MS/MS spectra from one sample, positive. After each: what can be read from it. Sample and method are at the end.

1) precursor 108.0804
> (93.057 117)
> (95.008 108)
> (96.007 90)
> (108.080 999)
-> C7H10N+; most likely C7H9N as [M+H]+. No structure assigned. Retention 0.8 min.

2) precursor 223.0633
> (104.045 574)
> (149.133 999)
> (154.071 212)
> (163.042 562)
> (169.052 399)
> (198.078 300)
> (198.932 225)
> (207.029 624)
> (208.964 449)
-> Neutral losses: C2H4O2 to 163.042. Retention 4.4 min.

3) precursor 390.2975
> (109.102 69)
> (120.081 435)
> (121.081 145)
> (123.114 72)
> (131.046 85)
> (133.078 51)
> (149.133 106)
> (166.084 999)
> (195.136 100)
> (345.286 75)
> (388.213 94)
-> Ion formula probably C24H40NO3+. This scan alone may not settle the call. Some main peaks are unassigned, so the spectrum may be mixed. Retention 7.2 min.

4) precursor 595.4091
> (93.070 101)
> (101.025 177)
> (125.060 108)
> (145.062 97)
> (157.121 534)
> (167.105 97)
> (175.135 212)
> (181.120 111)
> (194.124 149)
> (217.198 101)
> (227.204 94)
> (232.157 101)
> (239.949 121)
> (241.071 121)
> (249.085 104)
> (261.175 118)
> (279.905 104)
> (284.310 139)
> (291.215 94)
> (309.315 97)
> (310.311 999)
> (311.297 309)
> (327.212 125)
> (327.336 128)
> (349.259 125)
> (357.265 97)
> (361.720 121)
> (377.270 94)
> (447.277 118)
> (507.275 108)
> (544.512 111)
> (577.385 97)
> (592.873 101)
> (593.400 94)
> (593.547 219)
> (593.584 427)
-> Small ions: 125.060 C7H9O2+, 93.070 C7H9+. Retention 8.5 min.

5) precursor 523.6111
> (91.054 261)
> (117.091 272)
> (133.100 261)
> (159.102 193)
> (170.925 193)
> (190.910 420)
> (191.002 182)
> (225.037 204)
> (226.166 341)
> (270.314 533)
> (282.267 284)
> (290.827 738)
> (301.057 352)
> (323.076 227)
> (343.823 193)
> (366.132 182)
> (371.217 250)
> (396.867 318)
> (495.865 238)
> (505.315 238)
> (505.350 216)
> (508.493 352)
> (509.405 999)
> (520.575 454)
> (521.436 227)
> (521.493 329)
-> Small ions: 159.102 C8H15O3+, 117.091 C6H13O2+, 91.054 C7H7+. Possible markers: 91.054 (benzyl or tropylium). Retention 8.9 min.

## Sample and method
Source: Homo sapiens
Instrument: maXis
Preparation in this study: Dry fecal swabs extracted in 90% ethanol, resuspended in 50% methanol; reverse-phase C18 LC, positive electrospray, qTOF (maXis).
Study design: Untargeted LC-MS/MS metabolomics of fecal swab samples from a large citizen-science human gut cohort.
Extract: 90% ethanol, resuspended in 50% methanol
Material: feces
Dataset: AmericanGut3K dataset
MassIVE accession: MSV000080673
